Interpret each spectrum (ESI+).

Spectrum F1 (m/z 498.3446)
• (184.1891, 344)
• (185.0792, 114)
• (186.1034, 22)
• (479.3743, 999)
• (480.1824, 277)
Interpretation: Ion formula probably C24H51NO7P+. What was isolated is the M+2 isotope of that ion. Eluted at 7.4 min.

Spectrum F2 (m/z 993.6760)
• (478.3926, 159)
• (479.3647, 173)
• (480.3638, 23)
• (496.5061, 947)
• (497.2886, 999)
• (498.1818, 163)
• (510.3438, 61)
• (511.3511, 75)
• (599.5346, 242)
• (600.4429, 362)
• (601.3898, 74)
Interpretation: Ion formula probably C48H101N2O14P2+. What was isolated is the M+2 isotope of that ion. Eluted at 7.5 min.

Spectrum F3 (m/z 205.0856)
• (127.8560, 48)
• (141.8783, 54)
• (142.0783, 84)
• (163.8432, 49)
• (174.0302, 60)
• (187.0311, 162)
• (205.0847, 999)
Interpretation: Ion formula probably C12H13O3+. This scan alone may not settle the call. Eluted at 7.6 min.

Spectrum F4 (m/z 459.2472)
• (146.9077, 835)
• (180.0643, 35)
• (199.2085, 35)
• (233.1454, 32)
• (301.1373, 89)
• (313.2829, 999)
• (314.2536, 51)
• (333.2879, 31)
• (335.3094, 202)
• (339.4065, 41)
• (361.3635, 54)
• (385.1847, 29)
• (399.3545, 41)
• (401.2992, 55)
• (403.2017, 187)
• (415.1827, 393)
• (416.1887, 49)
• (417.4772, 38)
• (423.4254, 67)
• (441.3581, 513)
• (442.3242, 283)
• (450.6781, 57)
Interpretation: Ion formula probably C21H41NaO7P+. This scan alone may not settle the call. Eluted at 7.6 min.

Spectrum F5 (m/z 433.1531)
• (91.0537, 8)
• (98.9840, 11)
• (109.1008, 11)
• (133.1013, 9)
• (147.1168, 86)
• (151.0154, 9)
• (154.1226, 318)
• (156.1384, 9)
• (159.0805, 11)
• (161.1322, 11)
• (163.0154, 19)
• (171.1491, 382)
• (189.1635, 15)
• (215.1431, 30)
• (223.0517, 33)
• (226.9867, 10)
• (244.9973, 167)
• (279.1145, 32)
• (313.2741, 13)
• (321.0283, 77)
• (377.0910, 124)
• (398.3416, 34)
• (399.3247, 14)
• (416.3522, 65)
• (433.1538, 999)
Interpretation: Losses from the precursor: C4H8 to 377.0910. By mass alone: 171.1491 C9H19N2O+, 154.1226 C9H16NO+, 147.1168 C11H15+. Eluted at 7.6 min.

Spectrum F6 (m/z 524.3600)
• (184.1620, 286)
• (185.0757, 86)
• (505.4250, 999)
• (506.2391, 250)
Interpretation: Ion formula probably C26H53NO7P+. What was isolated is the M+2 isotope of that ion. Eluted at 7.6 min.

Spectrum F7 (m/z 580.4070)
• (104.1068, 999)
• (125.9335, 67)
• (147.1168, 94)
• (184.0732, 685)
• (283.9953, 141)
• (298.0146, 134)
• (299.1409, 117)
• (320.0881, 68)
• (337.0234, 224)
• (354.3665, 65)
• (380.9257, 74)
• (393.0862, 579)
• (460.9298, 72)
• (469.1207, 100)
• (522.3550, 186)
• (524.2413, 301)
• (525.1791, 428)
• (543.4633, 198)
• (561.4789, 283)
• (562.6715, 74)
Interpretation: Ion formula probably C28H59N3O7P+. This scan alone may not settle the call. Eluted at 7.7 min.

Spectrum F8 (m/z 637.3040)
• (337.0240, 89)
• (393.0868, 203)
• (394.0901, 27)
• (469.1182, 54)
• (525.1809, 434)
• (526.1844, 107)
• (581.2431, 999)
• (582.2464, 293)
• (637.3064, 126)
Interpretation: Ion formula probably C33H51O8P2+. Eluted at 7.7 min.
Peaks: 337.0240: C11H15O8P2+ | 393.0868: C15H23O8P2+ | 469.1182: C21H27O8P2+ | 525.1809: C25H35O8P2+ | 581.2431: C29H43O8P2+ (C4H8 lost) | 637.3064: precursor
Chance of each structure for C33H50O8P2 [M+H]+: 47% CC(C)(C)c1ccc(OP2(=O)OCC3(CO2)COP(=O)(Oc2ccc(C(C)(C)C)cc2C(C)(C)C)OC3)c(C(C)(C)C)c1 | 53% other

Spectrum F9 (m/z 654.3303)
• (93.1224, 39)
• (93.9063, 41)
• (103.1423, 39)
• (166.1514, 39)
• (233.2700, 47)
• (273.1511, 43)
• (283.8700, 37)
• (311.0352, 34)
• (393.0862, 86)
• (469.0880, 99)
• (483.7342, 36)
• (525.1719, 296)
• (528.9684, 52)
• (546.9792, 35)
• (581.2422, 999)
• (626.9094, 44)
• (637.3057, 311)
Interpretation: Ion formula probably C33H54NO8P2+. This spectrum alone may not be enough to confirm it. Eluted at 7.9 min.
Peaks: 393.0862: C15H23O8P2+ | 581.2422: C29H43O8P2+ (C4H11N lost) | 637.3057: C33H51O8P2+ (NH3 lost)
Chance of each structure for C33H50O8P2 [M+NH4]+: 34% CC(C)(C)c1ccc(OP2(=O)OCC3(CO2)COP(=O)(Oc2ccc(C(C)(C)C)cc2C(C)(C)C)OC3)c(C(C)(C)C)c1 | 66% other

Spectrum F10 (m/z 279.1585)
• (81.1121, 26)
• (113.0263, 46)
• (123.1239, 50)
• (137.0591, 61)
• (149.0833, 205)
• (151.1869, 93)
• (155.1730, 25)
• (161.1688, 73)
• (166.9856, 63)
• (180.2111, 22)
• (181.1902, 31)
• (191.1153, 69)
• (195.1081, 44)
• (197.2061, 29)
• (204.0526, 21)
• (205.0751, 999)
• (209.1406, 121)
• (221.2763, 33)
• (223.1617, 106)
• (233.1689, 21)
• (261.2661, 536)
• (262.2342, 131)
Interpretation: Ion formula probably C16H23O4+. This scan alone may not settle the call. Some main peaks are unassigned, so the spectrum may be mixed. Eluted at 8.2 min.

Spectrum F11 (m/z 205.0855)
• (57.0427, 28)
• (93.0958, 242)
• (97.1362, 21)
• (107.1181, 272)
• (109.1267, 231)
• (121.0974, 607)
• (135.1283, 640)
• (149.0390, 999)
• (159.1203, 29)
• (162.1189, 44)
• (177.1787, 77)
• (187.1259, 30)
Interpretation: Ion formula probably C12H13O3+. Some main peaks are unassigned, so the spectrum may be mixed. Eluted at 8.2 min.

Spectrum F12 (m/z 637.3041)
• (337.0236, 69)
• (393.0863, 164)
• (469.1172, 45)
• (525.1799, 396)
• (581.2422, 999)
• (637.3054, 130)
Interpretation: Losses from the precursor: C4H8 to 581.2422. Tentative formulas, best first: C29H49O15+, score 0.55; C27H50NaO15+, score 0.29. Top candidate: [M+H]+ of C29H48O15. If C29H49O15+: assigned ions: 581.2422 C25H41O15+, 525.1799 C21H33O15+, 469.1172 C17H25O15+, 393.0863 C11H21O15+, 337.0236 C7H13O15+. Eluted at 8.2 min.

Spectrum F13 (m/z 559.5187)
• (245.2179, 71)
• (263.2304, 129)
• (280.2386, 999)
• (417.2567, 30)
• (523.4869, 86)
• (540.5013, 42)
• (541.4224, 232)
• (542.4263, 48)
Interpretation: A weak lead: FA 18:2 amide, C18H33NO, [2M+H]+. Another ion of the same compound would help confirm this. Eluted at 8.5 min.

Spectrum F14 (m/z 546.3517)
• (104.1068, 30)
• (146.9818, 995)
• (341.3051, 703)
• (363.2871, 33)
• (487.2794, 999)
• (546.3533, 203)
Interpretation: Likely the lipid LPC 18:0 (C26H54NO7P, [M+Na]+). Eluted at 8.6 min.
Peaks: 146.9818: C2H5NaO4P+ | 341.3051: C21H41O3+ | 487.2794: C23H45NaO7P+ (C3H9N lost) | 546.3533: precursor

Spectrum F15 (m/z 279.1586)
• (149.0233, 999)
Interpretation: Likely formula C16H22O4 ([M+H]+, ion C16H23O4+). Eluted at 8.8 min.
Peaks: 149.0233: C8H5O3+
Chance of each structure for C16H22O4 [M+H]+: 30% Dibutyl phthalate, CCCCOC(=O)c1ccccc1C(=O)OCCCC | 7% Diisobutyl phthalate, CC(C)COC(=O)c1ccccc1C(=O)OCC(C)C | 5% MEHP, CCCCC(CC)COC(=O)c1ccccc1C(=O)O | 58% other

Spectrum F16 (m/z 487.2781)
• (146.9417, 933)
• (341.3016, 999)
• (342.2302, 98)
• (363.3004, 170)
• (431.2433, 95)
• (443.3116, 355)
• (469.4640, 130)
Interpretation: Ion formula probably C23H45NaO7P+. This scan alone may not settle the call. Eluted at 9.1 min.

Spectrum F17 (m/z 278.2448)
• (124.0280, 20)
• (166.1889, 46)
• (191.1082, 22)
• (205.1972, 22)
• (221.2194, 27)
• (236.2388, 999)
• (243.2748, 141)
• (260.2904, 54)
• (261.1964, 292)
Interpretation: Ion formula probably C16H33NNaO+. Another ion of the same compound would help confirm this. Eluted at 9.2 min.

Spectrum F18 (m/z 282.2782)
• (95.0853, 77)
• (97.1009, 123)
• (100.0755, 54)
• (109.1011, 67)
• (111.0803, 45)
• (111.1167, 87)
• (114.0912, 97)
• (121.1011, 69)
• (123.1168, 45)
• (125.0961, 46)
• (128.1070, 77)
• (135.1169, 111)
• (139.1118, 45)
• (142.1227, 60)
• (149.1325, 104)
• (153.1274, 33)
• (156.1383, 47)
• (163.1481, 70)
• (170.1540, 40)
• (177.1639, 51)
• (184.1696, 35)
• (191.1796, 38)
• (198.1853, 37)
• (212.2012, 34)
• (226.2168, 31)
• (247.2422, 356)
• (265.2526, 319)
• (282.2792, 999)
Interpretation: A weak lead: FA 18:1 amide, C18H35NO, [M+H]+. Eluted at 9.4 min.
Peaks: 95.0853: C7H11+ | 97.1009: C7H13+ | 100.0755: C5H10NO+ | 109.1011: C8H13+ | 111.0803: C7H11O+ | 111.1167: C8H15+ | 114.0912: C6H12NO+ | 121.1011: C9H13+ | 123.1168: C9H15+ | 125.0961: C8H13O+ | 128.1070: C7H14NO+ | 135.1169: C10H15+ | 139.1118: C9H15O+ | 142.1227: C8H16NO+ | 149.1325: C11H17+ | 153.1274: C10H17O+ | 156.1383: C9H18NO+ | 170.1540: C10H20NO+ | 184.1696: C11H22NO+ (C7H14 lost) | 198.1853: C12H24NO+ (C6H12 lost) | 212.2012: C13H26NO+ (C5H10 lost) | 226.2168: C14H28NO+ (C4H8 lost) | 247.2422: C18H31+ (H2O + NH3 lost) | 265.2526: C18H33O+ (NH3 lost) | 282.2792: precursor

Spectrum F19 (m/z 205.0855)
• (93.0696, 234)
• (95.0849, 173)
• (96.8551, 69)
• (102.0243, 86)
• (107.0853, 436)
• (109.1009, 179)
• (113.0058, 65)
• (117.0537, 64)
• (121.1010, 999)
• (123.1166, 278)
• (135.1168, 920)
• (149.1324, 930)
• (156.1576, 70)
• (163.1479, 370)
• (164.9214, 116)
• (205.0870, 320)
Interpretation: Ion formula C12H13O3+; adduct and structure open. Eluted at 9.6 min.

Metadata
Sample origin: Homo sapiens
Method: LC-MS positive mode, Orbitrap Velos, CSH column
Extract: modified Folch chloroform/methanol
Material: plasma
Data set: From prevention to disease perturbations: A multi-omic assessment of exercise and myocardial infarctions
